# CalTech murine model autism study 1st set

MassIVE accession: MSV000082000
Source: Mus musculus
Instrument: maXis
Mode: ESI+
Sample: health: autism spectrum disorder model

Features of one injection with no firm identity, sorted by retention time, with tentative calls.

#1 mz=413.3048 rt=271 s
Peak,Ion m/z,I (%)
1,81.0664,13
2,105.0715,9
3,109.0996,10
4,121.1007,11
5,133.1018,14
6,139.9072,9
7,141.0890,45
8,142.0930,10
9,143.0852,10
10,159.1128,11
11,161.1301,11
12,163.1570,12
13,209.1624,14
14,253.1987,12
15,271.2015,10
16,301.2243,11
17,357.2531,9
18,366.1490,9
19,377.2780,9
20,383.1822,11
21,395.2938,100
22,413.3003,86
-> Neutral losses: H2O to 395.2938. Fragments with one fitting formula: 143.0852 C11H11+, 121.1007 C9H13+. No formula scored well. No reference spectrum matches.

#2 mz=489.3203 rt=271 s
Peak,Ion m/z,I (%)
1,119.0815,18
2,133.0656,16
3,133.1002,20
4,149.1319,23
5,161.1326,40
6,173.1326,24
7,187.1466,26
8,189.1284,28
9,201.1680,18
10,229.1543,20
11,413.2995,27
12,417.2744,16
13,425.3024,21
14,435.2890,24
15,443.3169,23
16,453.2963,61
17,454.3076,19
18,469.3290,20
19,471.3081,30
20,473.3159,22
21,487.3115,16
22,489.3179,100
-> Neutral losses: H2O to 471.3081, 3 H2O to 435.2890, CH2O2 + H2O to 425.3024. Ion formula C29H45O6+; adduct and structure open.

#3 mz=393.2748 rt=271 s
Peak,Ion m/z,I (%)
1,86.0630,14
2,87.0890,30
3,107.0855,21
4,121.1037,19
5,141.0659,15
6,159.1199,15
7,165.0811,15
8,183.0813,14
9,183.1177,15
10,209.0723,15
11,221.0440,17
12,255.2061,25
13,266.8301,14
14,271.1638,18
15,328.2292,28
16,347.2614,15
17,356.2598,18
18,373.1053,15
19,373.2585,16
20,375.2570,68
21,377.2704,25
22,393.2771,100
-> Fragments with one fitting formula: 107.0855 C8H11+. No formula scored well. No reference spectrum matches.

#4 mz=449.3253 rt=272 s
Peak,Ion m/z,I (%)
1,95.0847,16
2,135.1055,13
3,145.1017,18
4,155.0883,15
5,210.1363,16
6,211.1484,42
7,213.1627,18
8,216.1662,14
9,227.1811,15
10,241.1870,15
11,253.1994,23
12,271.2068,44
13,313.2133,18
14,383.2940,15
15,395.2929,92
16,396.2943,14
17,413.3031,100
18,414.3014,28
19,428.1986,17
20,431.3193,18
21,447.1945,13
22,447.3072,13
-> Neutral losses: 2 H2O to 413.3031, 3 H2O to 395.2929. Ion formula C27H45O5+; adduct and structure open.

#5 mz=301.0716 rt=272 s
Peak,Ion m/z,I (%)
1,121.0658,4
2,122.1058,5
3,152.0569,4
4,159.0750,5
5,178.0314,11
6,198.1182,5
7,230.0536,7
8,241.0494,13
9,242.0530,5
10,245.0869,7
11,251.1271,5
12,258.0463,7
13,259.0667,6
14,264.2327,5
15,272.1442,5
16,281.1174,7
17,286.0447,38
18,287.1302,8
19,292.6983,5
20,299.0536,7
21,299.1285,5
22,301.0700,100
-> Neutral losses: C2H4O2 to 241.0494. No formula scored well. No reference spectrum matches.

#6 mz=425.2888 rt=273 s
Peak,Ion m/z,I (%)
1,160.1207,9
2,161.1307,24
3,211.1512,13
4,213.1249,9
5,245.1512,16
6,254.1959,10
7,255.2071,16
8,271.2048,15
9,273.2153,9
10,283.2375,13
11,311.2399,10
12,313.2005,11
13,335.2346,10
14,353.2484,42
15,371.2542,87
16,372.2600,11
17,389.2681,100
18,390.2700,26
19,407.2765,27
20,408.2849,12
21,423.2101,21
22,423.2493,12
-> Neutral losses: H2O to 407.2765, 2 H2O to 389.2681. Ion C24H41O6+, likely [M+H]+ of C24H40O6; structure open.

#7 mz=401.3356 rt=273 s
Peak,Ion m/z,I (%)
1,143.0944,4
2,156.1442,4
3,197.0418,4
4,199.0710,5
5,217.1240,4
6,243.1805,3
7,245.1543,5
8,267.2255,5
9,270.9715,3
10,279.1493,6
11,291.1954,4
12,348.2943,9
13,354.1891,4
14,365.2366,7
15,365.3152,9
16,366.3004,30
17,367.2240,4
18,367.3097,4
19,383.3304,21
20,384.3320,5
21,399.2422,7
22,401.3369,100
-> Ion formula probably C22H45N2O4+. This scan alone may not settle the call.

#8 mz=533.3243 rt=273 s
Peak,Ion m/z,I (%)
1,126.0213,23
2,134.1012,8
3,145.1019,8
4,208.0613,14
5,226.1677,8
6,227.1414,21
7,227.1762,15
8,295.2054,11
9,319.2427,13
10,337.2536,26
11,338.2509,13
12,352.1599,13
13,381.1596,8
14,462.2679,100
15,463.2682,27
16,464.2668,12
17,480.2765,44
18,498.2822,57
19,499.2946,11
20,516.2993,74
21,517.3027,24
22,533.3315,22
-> Ion formula C26H49N2O7S+; adduct and structure open.

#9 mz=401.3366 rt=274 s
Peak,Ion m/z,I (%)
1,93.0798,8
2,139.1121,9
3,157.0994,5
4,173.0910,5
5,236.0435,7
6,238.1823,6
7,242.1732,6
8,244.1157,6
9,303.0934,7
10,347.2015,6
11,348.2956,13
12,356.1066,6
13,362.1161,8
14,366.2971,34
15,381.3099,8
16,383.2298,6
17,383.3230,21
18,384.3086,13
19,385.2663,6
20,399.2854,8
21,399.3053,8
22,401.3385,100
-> Neutral losses: NH3 to 384.3086. Fragments with one fitting formula: 173.0910 C7H13N2O3+. No formula scored well. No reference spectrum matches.

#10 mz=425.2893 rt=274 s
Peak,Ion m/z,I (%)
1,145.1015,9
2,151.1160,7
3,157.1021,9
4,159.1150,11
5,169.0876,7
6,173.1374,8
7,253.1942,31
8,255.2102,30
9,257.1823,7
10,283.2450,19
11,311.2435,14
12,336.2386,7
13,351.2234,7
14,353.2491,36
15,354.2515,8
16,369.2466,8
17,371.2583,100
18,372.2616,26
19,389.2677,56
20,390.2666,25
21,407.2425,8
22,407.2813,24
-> Neutral losses: 2 H2O to 389.2677. Ion formula probably C24H41O6+. This spectrum alone may not be enough to confirm it.

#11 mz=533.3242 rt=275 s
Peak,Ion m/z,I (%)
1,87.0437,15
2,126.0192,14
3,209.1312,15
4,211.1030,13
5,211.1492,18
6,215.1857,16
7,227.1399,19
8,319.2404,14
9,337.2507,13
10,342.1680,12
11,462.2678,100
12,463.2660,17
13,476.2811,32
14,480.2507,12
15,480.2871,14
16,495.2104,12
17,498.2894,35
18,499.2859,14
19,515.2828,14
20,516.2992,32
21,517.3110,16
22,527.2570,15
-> Ion formula C26H49N2O7S+; adduct and structure open.

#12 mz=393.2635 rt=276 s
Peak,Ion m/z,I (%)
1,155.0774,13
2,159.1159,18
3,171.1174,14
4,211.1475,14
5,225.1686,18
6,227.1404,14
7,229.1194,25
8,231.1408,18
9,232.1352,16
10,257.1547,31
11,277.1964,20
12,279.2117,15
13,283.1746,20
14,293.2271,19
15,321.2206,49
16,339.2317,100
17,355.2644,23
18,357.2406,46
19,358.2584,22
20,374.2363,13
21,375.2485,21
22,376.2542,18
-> Neutral losses: 2 H2O to 357.2406, 3 H2O to 339.2317. Ion C23H37O5+, likely [M+H]+ of C23H36O5; structure open.

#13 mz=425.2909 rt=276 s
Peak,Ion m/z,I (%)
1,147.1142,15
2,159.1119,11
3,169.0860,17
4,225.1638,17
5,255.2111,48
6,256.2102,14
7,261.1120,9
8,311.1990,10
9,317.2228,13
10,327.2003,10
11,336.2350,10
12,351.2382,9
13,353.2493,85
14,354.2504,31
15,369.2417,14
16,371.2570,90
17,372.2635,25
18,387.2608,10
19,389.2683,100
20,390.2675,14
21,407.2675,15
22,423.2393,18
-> Neutral losses: 2 H2O to 389.2683. Fragments with one fitting formula: 159.1119 C7H15N2O2+. No formula scored well. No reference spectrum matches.

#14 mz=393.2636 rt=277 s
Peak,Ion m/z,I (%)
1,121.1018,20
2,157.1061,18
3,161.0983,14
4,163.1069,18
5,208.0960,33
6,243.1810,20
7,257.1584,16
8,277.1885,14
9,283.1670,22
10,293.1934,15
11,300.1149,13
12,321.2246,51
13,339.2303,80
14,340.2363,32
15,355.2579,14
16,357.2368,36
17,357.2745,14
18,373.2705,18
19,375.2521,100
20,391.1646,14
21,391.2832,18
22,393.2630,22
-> Neutral losses: H2O to 375.2521, 3 H2O to 339.2303. Fragments with one fitting formula: 163.1069 C6H15N2O3+. No formula scored well. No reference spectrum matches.

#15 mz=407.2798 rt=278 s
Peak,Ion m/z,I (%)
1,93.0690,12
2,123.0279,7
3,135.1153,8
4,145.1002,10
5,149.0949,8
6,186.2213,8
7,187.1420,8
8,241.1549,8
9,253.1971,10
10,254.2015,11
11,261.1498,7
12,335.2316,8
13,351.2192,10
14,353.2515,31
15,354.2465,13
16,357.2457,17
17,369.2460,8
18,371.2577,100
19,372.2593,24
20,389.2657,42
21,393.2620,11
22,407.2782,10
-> Neutral losses: 2 H2O to 371.2577. Ion C24H39O5+, likely [M+H]+ of C24H38O5; structure open.

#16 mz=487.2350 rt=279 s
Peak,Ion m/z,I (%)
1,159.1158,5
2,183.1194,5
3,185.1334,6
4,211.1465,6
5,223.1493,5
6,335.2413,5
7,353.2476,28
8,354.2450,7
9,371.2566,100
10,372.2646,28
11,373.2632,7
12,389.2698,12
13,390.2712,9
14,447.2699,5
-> Ion formula probably C24H39O8S+. This ion alone may not settle the call. Much of the strong signal is not assigned to this ion.

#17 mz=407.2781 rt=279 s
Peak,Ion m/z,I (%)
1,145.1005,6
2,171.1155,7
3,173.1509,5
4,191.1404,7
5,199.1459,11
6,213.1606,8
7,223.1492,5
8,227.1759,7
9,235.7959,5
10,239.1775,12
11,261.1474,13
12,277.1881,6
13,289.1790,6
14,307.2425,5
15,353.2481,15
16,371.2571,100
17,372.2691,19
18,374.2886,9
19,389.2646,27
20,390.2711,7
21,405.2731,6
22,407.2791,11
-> Neutral losses: 2 H2O to 371.2571. Ion C24H39O5+, likely [M+H]+ of C24H38O5; structure open.

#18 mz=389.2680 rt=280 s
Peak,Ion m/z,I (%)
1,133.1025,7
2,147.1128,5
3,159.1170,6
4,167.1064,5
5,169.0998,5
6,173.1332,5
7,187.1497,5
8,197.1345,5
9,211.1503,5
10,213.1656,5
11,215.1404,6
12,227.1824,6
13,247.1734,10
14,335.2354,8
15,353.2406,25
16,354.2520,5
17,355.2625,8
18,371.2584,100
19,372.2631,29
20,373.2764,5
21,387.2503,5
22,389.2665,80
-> Ion formula C24H37O4+; adduct and structure open. This scan alone may not settle the call.

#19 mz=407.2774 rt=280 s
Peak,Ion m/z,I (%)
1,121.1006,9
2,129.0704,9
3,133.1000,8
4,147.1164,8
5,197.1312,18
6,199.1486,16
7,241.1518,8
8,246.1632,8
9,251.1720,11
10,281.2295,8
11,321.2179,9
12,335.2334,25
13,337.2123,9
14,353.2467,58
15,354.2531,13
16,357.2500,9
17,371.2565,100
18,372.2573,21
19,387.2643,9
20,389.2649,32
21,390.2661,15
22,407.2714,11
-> Neutral losses: H2O to 389.2649, 2 H2O to 371.2565. Ion C24H39O5+, likely [M+H]+ of C24H38O5; structure open.

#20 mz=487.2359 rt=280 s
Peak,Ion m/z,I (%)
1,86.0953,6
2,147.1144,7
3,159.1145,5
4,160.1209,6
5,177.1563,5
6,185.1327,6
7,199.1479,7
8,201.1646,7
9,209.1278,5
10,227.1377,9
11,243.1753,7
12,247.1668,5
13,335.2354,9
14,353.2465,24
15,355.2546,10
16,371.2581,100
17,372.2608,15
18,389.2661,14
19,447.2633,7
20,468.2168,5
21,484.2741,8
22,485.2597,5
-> Ion formula probably C24H39O8S+. This scan alone may not settle the call.

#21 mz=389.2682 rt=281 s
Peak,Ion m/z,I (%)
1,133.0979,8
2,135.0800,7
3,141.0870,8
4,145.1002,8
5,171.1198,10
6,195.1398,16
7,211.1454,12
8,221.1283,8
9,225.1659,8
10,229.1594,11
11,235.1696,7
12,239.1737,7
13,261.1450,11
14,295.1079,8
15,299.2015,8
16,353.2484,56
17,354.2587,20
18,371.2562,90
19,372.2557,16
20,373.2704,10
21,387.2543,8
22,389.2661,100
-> Neutral losses: H2O to 371.2562. Ion formula C24H37O4+; adduct and structure open.

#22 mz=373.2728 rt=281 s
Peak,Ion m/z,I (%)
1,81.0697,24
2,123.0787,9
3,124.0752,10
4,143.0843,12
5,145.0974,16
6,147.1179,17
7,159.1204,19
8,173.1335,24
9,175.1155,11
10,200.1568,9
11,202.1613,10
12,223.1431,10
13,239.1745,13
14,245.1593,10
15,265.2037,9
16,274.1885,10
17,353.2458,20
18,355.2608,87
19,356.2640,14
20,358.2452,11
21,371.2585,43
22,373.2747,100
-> Neutral losses: H2O to 355.2608. Fragments with one fitting formula: 143.0843 C11H11+, 124.0752 C7H10NO+, 81.0697 C6H9+. No formula scored well. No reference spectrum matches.
